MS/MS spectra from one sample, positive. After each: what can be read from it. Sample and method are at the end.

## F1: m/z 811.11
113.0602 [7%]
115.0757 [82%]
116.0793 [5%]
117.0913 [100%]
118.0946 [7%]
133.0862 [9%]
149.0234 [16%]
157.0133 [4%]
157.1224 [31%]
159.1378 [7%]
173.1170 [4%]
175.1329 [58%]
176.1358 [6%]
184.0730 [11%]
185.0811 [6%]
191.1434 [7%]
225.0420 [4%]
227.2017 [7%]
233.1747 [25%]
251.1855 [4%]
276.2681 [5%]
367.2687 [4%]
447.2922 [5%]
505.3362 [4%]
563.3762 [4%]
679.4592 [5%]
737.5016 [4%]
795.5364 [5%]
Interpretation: Small ions: 117.0913 C6H13O2+, 115.0757 C6H11O2+, 113.0602 C6H9O2+. Retention time: 3754 s.

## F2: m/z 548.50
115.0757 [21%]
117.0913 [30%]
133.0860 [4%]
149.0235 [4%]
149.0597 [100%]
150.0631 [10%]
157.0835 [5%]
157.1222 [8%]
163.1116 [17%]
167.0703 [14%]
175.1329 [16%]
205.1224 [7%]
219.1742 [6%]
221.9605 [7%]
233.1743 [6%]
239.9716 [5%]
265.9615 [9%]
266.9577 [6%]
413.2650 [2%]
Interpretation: Small ions: 117.0913 C6H13O2+, 115.0757 C6H11O2+. Retention time: 3755 s.

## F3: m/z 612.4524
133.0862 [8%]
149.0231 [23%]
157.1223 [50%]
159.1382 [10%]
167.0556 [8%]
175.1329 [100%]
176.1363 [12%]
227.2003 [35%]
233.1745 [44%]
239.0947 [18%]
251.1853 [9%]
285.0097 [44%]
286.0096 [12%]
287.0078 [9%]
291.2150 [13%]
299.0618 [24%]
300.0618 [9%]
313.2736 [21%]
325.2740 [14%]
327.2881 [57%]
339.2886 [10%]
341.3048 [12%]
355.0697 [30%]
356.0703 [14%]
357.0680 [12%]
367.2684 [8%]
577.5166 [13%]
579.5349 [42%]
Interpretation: No confident match or formula. Retention time: 3756 s.

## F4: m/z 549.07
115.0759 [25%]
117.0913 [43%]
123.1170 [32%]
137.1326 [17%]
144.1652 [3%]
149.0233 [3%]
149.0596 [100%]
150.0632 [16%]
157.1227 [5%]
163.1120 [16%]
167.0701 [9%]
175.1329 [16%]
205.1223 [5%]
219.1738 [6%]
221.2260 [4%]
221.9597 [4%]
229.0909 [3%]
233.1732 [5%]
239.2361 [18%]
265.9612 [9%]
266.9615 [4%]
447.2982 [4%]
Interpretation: Small ions: 137.1326 C10H17+, 123.1170 C9H15+, 117.0913 C6H13O2+, 115.0759 C6H11O2+. Retention time: 3756 s.

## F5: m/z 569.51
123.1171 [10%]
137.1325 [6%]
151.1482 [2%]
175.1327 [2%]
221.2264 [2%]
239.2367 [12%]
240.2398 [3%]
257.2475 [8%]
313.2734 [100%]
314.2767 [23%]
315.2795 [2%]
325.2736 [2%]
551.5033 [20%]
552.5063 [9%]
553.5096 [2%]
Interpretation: Small ions: 123.1171 C9H15+. Retention time: 3757 s.

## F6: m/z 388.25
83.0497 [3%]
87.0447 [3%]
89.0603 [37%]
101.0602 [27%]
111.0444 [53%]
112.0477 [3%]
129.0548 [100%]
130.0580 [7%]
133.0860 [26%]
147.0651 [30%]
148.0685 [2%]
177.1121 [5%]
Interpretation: Small ions: 111.0444 C6H7O2+, 101.0602 C5H9O2+, 89.0603 C4H9O2+. Retention time: 3757 s.

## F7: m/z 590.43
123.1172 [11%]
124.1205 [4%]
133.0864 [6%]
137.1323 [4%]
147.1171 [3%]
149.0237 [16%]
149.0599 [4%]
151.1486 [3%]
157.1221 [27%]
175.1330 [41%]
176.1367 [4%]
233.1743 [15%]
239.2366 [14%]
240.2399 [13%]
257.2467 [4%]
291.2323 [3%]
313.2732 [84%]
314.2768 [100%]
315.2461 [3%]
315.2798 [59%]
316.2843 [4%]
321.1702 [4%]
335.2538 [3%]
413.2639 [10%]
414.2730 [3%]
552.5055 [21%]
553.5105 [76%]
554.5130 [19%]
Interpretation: Small ions: 123.1172 C9H15+. Retention time: 3759 s.

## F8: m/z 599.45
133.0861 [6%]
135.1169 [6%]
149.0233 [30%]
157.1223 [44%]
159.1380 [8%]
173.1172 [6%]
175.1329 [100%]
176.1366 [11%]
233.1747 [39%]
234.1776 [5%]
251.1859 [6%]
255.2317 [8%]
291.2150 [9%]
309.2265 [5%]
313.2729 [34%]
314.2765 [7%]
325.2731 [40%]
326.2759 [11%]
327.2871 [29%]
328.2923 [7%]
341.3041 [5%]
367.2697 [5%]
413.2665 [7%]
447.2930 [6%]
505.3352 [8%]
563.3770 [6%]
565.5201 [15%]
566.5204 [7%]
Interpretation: Small ions: 135.1169 C10H15+. Retention time: 3760 s.

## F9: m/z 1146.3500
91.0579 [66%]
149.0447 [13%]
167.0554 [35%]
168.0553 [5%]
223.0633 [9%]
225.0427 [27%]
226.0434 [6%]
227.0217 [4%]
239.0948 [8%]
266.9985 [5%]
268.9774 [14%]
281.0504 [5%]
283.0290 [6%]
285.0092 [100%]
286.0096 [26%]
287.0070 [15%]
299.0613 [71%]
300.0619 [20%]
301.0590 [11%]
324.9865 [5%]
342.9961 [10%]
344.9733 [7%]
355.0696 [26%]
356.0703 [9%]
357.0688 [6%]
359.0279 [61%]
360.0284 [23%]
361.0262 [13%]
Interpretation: Reads as siloxane background ion. (p = 0.95). Retention time: 3762 s.

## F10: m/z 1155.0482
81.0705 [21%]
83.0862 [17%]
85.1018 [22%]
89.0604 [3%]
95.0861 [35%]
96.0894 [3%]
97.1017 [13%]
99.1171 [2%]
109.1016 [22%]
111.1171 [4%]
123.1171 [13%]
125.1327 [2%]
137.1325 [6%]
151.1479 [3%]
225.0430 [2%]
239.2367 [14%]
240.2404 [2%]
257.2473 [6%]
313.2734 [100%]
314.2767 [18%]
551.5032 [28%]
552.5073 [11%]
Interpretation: Small ions: 123.1171 C9H15+, 109.1016 C8H13+, 97.1017 C7H13+, 95.0861 C7H11+, 85.1018 C6H13+, 83.0862 C6H11+, 81.0705 C6H9+. Retention time: 3762 s.

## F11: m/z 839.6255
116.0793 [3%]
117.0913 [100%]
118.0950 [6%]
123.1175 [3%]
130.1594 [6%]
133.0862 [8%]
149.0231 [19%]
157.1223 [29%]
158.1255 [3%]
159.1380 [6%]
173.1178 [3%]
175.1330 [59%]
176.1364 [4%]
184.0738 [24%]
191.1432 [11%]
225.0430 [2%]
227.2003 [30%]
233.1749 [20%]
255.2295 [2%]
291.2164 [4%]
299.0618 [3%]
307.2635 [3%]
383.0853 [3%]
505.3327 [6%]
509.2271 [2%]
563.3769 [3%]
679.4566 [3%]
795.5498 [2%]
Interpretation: Small ions: 130.1594 C8H20N+, 117.0913 C6H13O2+. Retention time: 3764 s.

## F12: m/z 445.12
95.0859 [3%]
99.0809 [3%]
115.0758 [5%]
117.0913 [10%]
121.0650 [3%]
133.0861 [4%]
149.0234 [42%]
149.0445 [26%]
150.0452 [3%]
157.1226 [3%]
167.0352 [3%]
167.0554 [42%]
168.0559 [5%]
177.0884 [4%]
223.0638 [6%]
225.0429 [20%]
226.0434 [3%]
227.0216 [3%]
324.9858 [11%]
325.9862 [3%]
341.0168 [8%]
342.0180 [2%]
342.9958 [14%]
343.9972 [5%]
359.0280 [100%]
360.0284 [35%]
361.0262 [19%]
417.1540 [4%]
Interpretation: Reads as siloxane background ion. (p = 0.95). Retention time: 3766 s.

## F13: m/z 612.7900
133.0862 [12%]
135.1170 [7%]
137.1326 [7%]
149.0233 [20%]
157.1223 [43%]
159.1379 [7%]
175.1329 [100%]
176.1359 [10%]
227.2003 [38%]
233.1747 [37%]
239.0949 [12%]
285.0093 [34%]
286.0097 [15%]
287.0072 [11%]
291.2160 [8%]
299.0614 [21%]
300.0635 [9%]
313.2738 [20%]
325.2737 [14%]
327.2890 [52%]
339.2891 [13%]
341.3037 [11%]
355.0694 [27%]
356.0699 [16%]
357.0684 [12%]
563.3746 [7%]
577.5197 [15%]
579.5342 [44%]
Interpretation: Small ions: 137.1326 C10H17+, 135.1170 C10H15+. Retention time: 3769 s.

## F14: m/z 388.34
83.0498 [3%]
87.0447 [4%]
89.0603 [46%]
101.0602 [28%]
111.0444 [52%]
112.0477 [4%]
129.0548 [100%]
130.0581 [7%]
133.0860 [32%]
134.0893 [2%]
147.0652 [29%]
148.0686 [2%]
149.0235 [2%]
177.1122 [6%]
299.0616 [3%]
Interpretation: Small ions: 129.0548 C6H9O3+, 111.0444 C6H7O2+, 101.0602 C5H9O2+, 89.0603 C4H9O2+. Retention time: 3770 s.

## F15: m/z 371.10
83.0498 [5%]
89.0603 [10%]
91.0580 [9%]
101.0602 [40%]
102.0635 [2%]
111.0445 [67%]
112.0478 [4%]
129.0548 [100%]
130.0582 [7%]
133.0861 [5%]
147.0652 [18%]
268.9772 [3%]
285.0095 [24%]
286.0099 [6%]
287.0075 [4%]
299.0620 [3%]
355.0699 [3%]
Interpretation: Small ions: 129.0548 C6H9O3+, 111.0445 C6H7O2+, 101.0602 C5H9O2+, 89.0603 C4H9O2+. Retention time: 3772 s.

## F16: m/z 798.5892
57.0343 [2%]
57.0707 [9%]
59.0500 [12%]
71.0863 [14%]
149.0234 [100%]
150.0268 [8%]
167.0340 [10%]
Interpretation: Small ions: 71.0863 C5H11+, 59.0500 C3H7O+. Retention time: 3773 s.

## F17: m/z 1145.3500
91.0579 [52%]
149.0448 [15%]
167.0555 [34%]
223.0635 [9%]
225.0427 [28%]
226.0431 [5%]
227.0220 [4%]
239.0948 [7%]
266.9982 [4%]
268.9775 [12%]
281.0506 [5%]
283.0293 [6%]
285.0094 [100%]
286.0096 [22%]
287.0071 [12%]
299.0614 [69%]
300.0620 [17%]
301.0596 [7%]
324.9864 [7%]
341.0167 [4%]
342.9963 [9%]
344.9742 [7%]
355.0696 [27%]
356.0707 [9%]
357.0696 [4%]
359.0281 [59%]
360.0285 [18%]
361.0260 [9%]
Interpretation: Reads as siloxane background ion. (p = 0.95). Retention time: 3773 s.

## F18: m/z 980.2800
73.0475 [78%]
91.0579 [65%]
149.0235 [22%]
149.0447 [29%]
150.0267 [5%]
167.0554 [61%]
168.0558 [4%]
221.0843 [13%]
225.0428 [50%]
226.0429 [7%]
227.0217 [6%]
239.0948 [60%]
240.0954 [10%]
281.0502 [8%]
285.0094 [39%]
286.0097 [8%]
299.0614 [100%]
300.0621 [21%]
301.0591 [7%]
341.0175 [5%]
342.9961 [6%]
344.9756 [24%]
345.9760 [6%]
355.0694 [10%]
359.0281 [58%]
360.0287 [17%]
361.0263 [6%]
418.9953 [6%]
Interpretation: Reads as siloxane background ion. (p = 0.95). Retention time: 3775 s.

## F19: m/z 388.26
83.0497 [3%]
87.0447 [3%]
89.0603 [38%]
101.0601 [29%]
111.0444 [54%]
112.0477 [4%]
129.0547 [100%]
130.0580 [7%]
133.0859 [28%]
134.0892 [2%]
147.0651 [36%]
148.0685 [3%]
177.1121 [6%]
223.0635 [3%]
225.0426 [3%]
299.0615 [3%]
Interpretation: Small ions: 111.0444 C6H7O2+, 101.0601 C5H9O2+, 89.0603 C4H9O2+. Retention time: 3781 s.

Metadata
Sample origin: Theonella swinhoei
Instrument: Q Exactive
Material: whole sponge
Strain: yellow chemotype
Data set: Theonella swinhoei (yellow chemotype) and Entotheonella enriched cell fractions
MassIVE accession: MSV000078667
